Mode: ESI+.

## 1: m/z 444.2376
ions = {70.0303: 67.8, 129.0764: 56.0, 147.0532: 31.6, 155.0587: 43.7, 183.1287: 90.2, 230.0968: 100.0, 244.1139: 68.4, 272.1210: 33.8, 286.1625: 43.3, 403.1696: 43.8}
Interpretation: No annotation. RT 77 s.

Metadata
Source: Bacillus sp.
Instrument: impact HD
Preparation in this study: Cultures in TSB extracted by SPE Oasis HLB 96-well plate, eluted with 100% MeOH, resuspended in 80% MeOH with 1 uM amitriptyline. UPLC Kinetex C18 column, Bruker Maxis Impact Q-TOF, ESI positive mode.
Medium: TSB
Extract: SPE HLB, 100% MeOH elution
Material: culture extract of skin isolate
Setting: human skin isolate
Dataset: Human Skin Microbiome Isolates
